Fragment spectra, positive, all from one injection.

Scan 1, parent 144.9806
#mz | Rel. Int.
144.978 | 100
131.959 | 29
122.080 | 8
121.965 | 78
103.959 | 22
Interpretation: Likely inorganic or metal-containing ion. Eluted at 373 s.

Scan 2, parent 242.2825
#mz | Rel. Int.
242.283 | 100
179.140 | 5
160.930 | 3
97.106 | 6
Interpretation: Best ion formula, uncertain: C16H36N+. Eluted at 374 s.

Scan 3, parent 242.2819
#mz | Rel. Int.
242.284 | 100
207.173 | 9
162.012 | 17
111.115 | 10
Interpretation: Best ion formula, uncertain: C16H36N+. Eluted at 375 s.

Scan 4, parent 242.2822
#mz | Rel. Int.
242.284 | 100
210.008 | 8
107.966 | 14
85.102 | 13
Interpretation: Best ion formula, uncertain: C16H36N+. Eluted at 376 s.

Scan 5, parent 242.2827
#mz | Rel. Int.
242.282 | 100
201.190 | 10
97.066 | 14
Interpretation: Best ion formula, uncertain: C16H36N+. A better scan would help confirm this. Eluted at 377 s.

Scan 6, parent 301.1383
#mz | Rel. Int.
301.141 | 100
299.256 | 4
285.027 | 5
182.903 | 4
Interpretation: Best ion formula, uncertain: C16H22NaO4+. A better scan would help confirm this. Eluted at 378 s.

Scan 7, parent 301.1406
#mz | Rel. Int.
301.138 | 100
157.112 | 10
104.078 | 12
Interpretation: Best ion formula, uncertain: C16H22NaO4+. A better scan would help confirm this. Eluted at 379 s.

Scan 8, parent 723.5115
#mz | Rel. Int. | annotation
598.270 | 3 | 
565.538 | 2 | 
553.498 | 3 | 
552.505 | 46 | 
551.501 | 100 | C35H67O4+ (C3H9O6P lost)
523.464 | 6 | 
508.876 | 4 | 
476.866 | 4 | 
334.822 | 4 | 
328.308 | 5 | 
327.297 | 11 | 
299.264 | 8 | 
212.040 | 7 | 
208.210 | 7 | 
207.203 | 7 | 
195.016 | 12 | 
125.132 | 6 | C9H17+
97.101 | 5 | C7H13+
Interpretation: C38H76O10P+; most likely C38H75O10P as [M+H]+. No structure assigned. Class: Glycerophospholipids. Eluted at 381 s.

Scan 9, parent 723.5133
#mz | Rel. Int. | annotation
680.899 | 4 | 
553.514 | 8 | 
552.565 | 6 | 
552.510 | 70 | 
552.454 | 9 | 
551.817 | 6 | 
551.497 | 100 | 
551.423 | 11 | 
551.336 | 3 | 
551.299 | 5 | 
460.709 | 4 | 
415.278 | 5 | C19H44O7P+
357.126 | 8 | 
343.043 | 5 | 
339.006 | 6 | 
327.278 | 9 | 
303.137 | 4 | 
300.276 | 4 | 
299.260 | 12 | C18H35O3+
200.140 | 7 | 
151.149 | 7 | 
125.124 | 7 | 
Interpretation: Best ion formula, uncertain: C38H76O10P+. Eluted at 382 s.

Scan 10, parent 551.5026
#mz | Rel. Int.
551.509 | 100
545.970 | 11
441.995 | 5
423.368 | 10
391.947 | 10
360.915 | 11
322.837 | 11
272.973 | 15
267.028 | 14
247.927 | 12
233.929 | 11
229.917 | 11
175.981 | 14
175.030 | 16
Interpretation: Best ion formula, uncertain: C36H63N4+. Much of the strong signal is not assigned to this ion. Eluted at 383 s.

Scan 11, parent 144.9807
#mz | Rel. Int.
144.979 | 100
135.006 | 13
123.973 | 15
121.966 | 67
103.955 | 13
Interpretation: Likely iron adduct ion: FeC3H7NO2+. A better scan would help confirm this. Eluted at 383 s.

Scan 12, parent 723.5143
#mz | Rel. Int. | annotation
686.964 | 4 | 
676.247 | 3 | 
623.686 | 5 | 
593.900 | 7 | 
590.011 | 4 | 
553.502 | 11 | 
553.399 | 5 | 
552.509 | 40 | 
551.504 | 100 | C35H67O4+ (C3H9O6P lost)
453.242 | 6 | 
327.298 | 4 | 
299.253 | 10 | 
272.907 | 7 | 
270.047 | 4 | 
252.877 | 5 | 
248.765 | 2 | 
248.210 | 4 | 
247.210 | 5 | 
239.016 | 4 | 
225.210 | 5 | 
177.115 | 10 | 
139.126 | 5 | 
Interpretation: Best ion formula, uncertain: C38H76O10P+. Eluted at 385 s.

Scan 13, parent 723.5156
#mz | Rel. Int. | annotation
581.910 | 5 | 
580.306 | 3 | 
562.054 | 3 | 
553.498 | 4 | 
552.506 | 72 | 
552.383 | 4 | 
551.959 | 2 | 
551.503 | 100 | C35H67O4+ (C3H9O6P lost)
507.282 | 7 | 
299.262 | 5 | 
247.207 | 6 | C17H27O+
195.001 | 3 | 
179.175 | 6 | 
111.110 | 5 | 
Interpretation: Best ion formula, uncertain: C38H76O10P+. Eluted at 386 s.

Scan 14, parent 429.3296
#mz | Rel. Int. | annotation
427.394 | 13 | 
427.358 | 6 | 
412.324 | 15 | 
411.324 | 100 | C23H43N2O4+ (H2O lost)
411.258 | 5 | 
389.078 | 11 | 
383.322 | 6 | C22H43N2O3+ (CH2O2 lost)
345.244 | 5 | 
343.037 | 10 | 
311.279 | 10 | 
310.286 | 8 | 
310.244 | 9 | 
288.013 | 10 | 
284.275 | 12 | 
282.273 | 8 | 
236.247 | 14 | 
159.074 | 26 | C6H11N2O3+
159.038 | 9 | C5H7N2O4+
147.115 | 12 | C11H15+
143.070 | 3 | 
121.049 | 9 | C4H9O4+
120.065 | 99 | C4H10NO3+
Interpretation: Best ion formula, uncertain: C23H45N2O5+. Eluted at 393 s.

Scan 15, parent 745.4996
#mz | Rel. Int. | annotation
745.497 | 84 | precursor
742.682 | 4 | 
703.020 | 4 | 
627.415 | 6 | 
609.292 | 7 | 
607.931 | 3 | 
573.492 | 5 | C34H70O4P+ (C4H5NaO6 lost)
551.500 | 10 | 
551.439 | 7 | 
429.250 | 4 | 
401.199 | 3 | 
376.749 | 3 | 
304.892 | 6 | 
244.091 | 6 | 
223.092 | 6 | C10H16NaO4+
203.072 | 8 | C12H11O3+
196.005 | 6 | 
195.002 | 100 | C3H9NaO6P+
194.974 | 7 | 
Interpretation: C38H75NaO10P+; most likely C38H75O10P as [M+Na]+. No structure assigned. Class: Glycerophospholipids. Eluted at 395 s.

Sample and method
Organism: Staphylococcus aureus
Instrument: maXis
Preparation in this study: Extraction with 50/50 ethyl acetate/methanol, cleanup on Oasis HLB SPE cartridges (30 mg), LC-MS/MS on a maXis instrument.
Clinical group: atopic dermatitis
Material: bacterial isolate extract
Extract: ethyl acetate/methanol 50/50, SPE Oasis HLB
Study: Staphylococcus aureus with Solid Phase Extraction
